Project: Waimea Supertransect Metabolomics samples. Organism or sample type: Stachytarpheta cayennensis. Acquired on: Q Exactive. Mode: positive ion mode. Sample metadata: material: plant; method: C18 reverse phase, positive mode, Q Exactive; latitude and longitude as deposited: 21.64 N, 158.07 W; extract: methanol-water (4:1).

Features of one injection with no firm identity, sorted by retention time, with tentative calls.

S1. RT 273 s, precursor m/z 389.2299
(184.8896,4)
(191.0679,2)
(205.0843,4) C10H14NaO3+
(206.1283,4)
(339.1926,26)
(357.2036,100) C20H30NaO4+ loss of CH4O
(371.2196,10) C21H32NaO4+ loss of H2O
(389.2303,52) precursor
Annotation?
Likely formula C21H34O5 ([M+Na]+, ion C21H34NaO5+). Likely class: Fatty Acyls.
Possible structures for C21H34O5 [M+Na]+ (probability): 8-acetyl-9-formyl-12-methoxyheptadeca-5,10-dienoic acid, CCCCCC(C=CC(C=O)C(CC=CCCCC(=O)O)C(C)=O)OC, p=0.26 | none of these, p=0.74

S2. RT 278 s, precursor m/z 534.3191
(86.0971,14) C5H12N+
(104.1074,48) C5H14NO+
(125.0006,6) C2H6O4P+
(184.0734,100) C5H15NO4P+
(262.9240,2)
(498.2963,4)
(516.3085,15) C26H47NO7P+ loss of H2O
Which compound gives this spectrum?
Likely the lipid PC 18:2 (C26H48NO8P, [M+H]+).

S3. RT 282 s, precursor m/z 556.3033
(86.0970,15) C5H12N+
(104.1074,31) C5H14NO+
(124.9999,6) C2H6O4P+
(184.0735,100) C5H15NO4P+
(373.2352,4) C16H38O7P+
(497.2260,12)
(538.2883,3)
(556.3071,7) precursor
Best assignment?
Likely formula C28H46NO8P ([M+H]+, ion C28H47NO8P+). Likely class: Glycerophospholipids.

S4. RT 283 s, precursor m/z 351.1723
(79.0549,20) C6H7+
(81.0704,21) C6H9+
(91.0548,37) C7H7+
(93.0704,28) C7H9+
(105.0704,25) C8H9+
(117.0703,26) C9H9+
(119.0856,20) C9H11+
(121.0651,22) C8H9O+
(129.0699,29) C10H9+
(131.0858,100) C10H11+
(143.0855,16) C11H11+
(145.1013,42) C11H13+
(155.0859,23) C12H11+
(157.1010,15) C12H13+
(167.0853,13) C13H11+
(169.1012,26) C13H13+
(171.1172,13) C13H15+
(173.0963,38) C12H13O+
(191.1069,35) C12H15O2+
(297.1848,20) C20H25O2+ loss of H3ClO
(333.1617,16) C20H26ClO2+ loss of H2O
(351.1725,15) precursor
Annotation?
Best ion formula, uncertain: C20H28ClO3+.

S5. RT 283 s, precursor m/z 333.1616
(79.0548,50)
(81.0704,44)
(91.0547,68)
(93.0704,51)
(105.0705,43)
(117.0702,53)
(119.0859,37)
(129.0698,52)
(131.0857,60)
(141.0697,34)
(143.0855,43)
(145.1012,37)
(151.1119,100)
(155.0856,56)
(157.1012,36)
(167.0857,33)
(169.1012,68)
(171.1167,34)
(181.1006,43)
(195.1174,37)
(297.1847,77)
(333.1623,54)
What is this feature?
Neutral losses: HCl to 297.1847. By mass alone: 169.1012 C13H13+, 157.1012 C12H13+, 155.0856 C12H11+, 151.1119 C10H15O+, 145.1012 C11H13+, 143.0855 C11H11+, 131.0857 C10H11+, 129.0698 C10H9+, 119.0859 C9H11+, 117.0702 C9H9+, 105.0705 C8H9+, 93.0704 C7H9+, 91.0547 C7H7+, 81.0704 C6H9+, 79.0548 C6H7+. Often a marker: 91.0547 (benzyl or tropylium); isomers are possible.

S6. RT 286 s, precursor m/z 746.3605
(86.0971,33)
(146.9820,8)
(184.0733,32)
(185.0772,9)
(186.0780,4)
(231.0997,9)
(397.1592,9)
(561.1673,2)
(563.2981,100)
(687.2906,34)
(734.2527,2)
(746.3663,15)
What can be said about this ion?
Neutral losses: C3H9N to 687.2906. By mass alone: 86.0971 C5H12N+.

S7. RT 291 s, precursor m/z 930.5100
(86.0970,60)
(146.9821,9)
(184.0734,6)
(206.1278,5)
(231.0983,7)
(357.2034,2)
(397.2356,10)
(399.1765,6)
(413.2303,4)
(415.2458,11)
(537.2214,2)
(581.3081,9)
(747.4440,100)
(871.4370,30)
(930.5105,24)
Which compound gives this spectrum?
Neutral losses: C3H9N to 871.4370. By mass alone: 86.0970 C5H12N+.

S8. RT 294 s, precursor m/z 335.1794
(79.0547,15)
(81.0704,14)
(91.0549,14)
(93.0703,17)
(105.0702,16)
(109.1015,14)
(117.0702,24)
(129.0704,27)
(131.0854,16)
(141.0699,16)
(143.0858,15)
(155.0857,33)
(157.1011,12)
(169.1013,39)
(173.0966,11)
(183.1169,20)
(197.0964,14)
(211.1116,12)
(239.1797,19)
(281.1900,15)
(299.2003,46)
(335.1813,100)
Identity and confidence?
By mass alone: 169.1013 C13H13+, 157.1011 C12H13+, 155.0857 C12H11+, 143.0858 C11H11+, 141.0699 C11H9+, 131.0854 C10H11+, 129.0704 C10H9+, 117.0702 C9H9+, 109.1015 C8H13+, 105.0702 C8H9+, 93.0703 C7H9+, 91.0549 C7H7+, 81.0704 C6H9+, 79.0547 C6H7+. Often a marker: 91.0549 (benzyl or tropylium); isomers are possible.

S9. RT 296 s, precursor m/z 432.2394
(93.0704,4)
(105.0703,100) C8H9+
(111.0442,2)
(119.0492,3)
(121.0650,26) C8H9O+
(129.0548,4)
(147.0652,4) C6H11O4+
(156.0393,2)
(265.1048,4)
(266.1083,6)
(267.1224,4)
(387.1802,5) C22H27O6+ loss of C2H7N
(432.2439,43) precursor
What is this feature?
Best ion formula, uncertain: C24H34NO6+.

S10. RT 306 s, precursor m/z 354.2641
(79.0550,14) C6H7+
(81.0705,31) C6H9+
(91.0549,13) C7H7+
(93.0705,13) C7H9+
(95.0861,23) C7H11+
(105.0703,83) C8H9+
(107.0496,14) C7H7O+
(109.0652,8) C7H9O+
(117.0701,27) C9H9+
(123.0804,23) C8H11O+
(129.0703,10) C10H9+
(131.0855,16) C10H11+
(133.0652,26) C9H9O+
(143.0858,12) C11H11+
(145.1016,10) C11H13+
(151.0755,100) C9H11O2+
(157.1016,8) C12H13+
(183.1173,8) C14H15+
(185.0960,17) C13H13O+
(199.1117,12)
(301.2172,31) C20H29O2+ loss of 2 H2O + NH3
(313.1773,71)
Annotation?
Likely formula C20H32O4 ([M+NH4]+, ion C20H36NO4+).

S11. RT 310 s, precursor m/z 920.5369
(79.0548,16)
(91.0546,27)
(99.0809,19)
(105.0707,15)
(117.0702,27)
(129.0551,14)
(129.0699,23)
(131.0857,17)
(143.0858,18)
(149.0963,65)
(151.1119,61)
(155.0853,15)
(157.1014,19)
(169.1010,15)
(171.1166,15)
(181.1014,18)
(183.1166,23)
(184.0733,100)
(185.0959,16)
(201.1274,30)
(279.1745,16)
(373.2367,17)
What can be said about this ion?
By mass alone: 157.1014 C12H13+, 151.1119 C10H15O+, 149.0963 C10H13O+, 143.0858 C11H11+, 131.0857 C10H11+, 129.0699 C10H9+, 129.0551 C6H9O3+, 117.0702 C9H9+, 105.0707 C8H9+, 99.0809 C6H11O+, 91.0546 C7H7+, 79.0548 C6H7+. Often a marker: 91.0546 (benzyl or tropylium); isomers are possible.

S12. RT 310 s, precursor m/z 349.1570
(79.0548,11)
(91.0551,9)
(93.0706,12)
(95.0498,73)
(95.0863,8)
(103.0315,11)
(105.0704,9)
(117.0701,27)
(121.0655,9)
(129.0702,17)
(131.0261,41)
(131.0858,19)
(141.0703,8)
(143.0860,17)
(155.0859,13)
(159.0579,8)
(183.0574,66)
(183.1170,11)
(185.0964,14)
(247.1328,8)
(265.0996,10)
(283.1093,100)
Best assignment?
By mass alone: 155.0859 C12H11+, 143.0860 C11H11+, 141.0703 C11H9+, 131.0858 C10H11+, 129.0702 C10H9+, 121.0655 C8H9O+, 117.0701 C9H9+, 105.0704 C8H9+, 95.0863 C7H11+, 95.0498 C6H7O+, 93.0706 C7H9+, 91.0551 C7H7+, 79.0548 C6H7+. Tentative formulas, best first: C19H26O4P+ 0.21; C18H22FN2O4+ 0.19.

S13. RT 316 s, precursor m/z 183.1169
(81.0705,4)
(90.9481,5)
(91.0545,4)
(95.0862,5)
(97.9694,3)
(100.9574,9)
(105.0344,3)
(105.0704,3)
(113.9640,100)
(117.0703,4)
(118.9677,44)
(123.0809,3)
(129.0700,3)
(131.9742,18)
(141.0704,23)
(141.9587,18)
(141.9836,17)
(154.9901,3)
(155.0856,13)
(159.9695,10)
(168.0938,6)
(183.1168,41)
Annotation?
Ion formula C14H15+; adduct and structure open. Another ion of the same compound would help confirm this. Much of the strong signal is not assigned to this ion.

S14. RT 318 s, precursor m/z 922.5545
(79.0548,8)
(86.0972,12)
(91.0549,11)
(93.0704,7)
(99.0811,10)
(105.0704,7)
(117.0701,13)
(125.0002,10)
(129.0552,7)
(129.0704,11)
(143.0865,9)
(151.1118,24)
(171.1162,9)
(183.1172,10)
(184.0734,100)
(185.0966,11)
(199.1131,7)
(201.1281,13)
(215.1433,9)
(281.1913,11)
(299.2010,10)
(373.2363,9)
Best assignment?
By mass alone: 143.0865 C11H11+, 129.0704 C10H9+, 129.0552 C6H9O3+, 117.0701 C9H9+, 105.0704 C8H9+, 99.0811 C6H11O+, 93.0704 C7H9+, 91.0549 C7H7+, 86.0972 C5H12N+, 79.0548 C6H7+.

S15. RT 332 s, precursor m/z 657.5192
(81.0705,3) C6H9+
(83.0861,4) C6H11+
(91.0549,4) C7H7+
(93.0702,2)
(95.0861,5) C7H11+
(97.1018,3) C7H13+
(103.8681,2)
(108.8597,2)
(116.0710,14) C5H10NO2+
(117.0705,9) C9H9+
(121.1015,2) C9H13+
(177.1139,2)
(247.2443,2)
(265.2525,2)
(334.3145,2)
(380.3159,51) C23H42NO3+
(439.3900,6) C26H51N2O3+
(657.5203,100) precursor
Identity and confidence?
Best ion formula, uncertain: C40H69N2O5+.
Possible structures for C40H68N2O5 [M+H]+ (probability): CCC=CCC=CCC=CCC=CCC=CCCCCCC(=O)OC(CCCCCC)CCCCCC(=O)NC(CCCN)C(=O)O, p=0.19 | CCC=CCC=CCC=CCC=CCC=CCCCC(=O)OC(CCCCCCC)CCCCCCC(=O)NC(CCCN)C(=O)O, p=0.05 | CCC=CCC=CCC=CCC=CCC=CCCCCCCCC(=O)OC(CCCC)CCCCCC(=O)NC(CCCN)C(=O)O, p=0.05 | CCC=CCC=CC(C=CCCCCCC(=O)NC(CCCN)C(=O)O)OC(=O)CCCCCCCC=CCC=CCCCCCC, p=0.04 | CCC=CCC=CCC=CCC=CCCCCC(=O)OC(C=CCCCCCCC)CCCCCCC(=O)NC(CCCN)C(=O)O, p=0.04 | none of these, p=0.63

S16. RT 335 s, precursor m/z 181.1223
(81.0705,6) C6H9+
(83.0497,9) C5H7O+ loss of C6H10O
(93.0704,13) C7H9+ loss of C4H8O2
(95.0861,10) C7H11+ loss of C4H6O2
(97.0654,5) C6H9O+ loss of C5H8O
(98.9617,8)
(105.0706,4)
(107.0859,24) C8H11+ loss of C3H6O2
(109.0653,5) C7H9O+ loss of C4H8O
(111.0444,100) C6H7O2+ loss of C5H10
(111.0806,4) C7H11O+ loss of C4H6O
(116.9722,47)
(121.0649,7) C8H9O+ loss of C3H8O
(123.0807,4) C8H11O+ loss of C3H6O
(125.0599,34) C7H9O2+ loss of C4H8
(135.0805,22) C9H11O+ loss of C2H6O
(135.1169,21) C10H15+ loss of CH2O2
(139.9879,22)
(140.0682,28)
(145.1012,19) C11H13+ loss of 2 H2O
(163.1117,16) C11H15O+ loss of H2O
(181.1222,24) precursor
What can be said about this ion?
Likely formula C11H16O2 ([M+H]+, ion C11H17O2+).

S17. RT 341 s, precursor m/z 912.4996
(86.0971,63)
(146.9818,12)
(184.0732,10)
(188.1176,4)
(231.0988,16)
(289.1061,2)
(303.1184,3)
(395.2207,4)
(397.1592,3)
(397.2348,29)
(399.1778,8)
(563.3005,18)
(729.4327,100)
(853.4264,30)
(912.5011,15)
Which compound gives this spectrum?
Neutral losses: C3H9N to 853.4264. By mass alone: 86.0971 C5H12N+.

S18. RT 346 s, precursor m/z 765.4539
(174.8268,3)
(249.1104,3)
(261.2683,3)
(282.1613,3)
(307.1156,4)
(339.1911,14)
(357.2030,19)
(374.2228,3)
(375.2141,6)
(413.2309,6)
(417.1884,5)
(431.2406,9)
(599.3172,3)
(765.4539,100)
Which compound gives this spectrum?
Best ion formula, uncertain: C43H66NaO10+. This scan alone may not settle the call.

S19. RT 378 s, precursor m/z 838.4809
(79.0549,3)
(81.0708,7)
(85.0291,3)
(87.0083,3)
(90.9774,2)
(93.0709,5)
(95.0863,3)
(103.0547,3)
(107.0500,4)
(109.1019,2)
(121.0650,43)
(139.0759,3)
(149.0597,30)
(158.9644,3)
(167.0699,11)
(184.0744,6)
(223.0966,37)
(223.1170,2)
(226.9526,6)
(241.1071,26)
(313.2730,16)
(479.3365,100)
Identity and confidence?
By mass alone: 121.0650 C8H9O+, 81.0708 C6H9+.

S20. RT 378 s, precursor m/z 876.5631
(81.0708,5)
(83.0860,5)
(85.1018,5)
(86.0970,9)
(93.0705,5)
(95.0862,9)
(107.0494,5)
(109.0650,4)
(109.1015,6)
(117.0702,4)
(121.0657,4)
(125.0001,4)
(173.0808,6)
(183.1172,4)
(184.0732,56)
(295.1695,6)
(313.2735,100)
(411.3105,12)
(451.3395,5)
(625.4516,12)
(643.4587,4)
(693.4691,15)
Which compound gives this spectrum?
By mass alone: 109.1015 C8H13+, 95.0862 C7H11+, 86.0970 C5H12N+, 83.0860 C6H11+.

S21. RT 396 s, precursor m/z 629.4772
(79.0551,8) C6H7+
(81.0705,35) C6H9+
(83.0861,8) C6H11+
(85.1017,10) C6H13+
(91.0548,11) C7H7+
(95.0861,19) C7H11+
(99.0809,15) C6H11O+
(109.1017,10) C8H13+
(117.0702,11) C9H9+
(129.0699,9) C10H9+
(131.0858,10) C10H11+
(143.0855,14) C11H11+
(169.1012,9) C13H13+
(183.1167,11) C14H15+
(197.1322,11) C15H17+
(209.1323,12) C16H17+
(227.1429,12) C16H19O+
(263.1797,9) C20H23+
(281.1902,20) C20H25O+
(299.2005,19) C20H27O2+
(313.2736,100) C19H37O3+
(629.4783,8) precursor
What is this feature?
Tentatively DG(16:0/PGJ2/0:0), CCCCCCCCCCCCCCCC(=O)OCC(CO)OC(=O)CCCC=CCC1C=CC(=O)C1C=CC(O)CCCCC or a related isomer (C39H66O7, [M+H-H2O]+).

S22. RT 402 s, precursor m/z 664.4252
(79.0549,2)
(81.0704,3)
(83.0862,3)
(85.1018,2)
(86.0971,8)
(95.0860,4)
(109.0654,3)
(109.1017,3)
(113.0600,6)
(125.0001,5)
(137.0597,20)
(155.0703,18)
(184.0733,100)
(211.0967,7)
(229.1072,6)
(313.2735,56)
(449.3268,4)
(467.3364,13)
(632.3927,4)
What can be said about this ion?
By mass alone: 113.0600 C6H9O2+, 86.0971 C5H12N+.
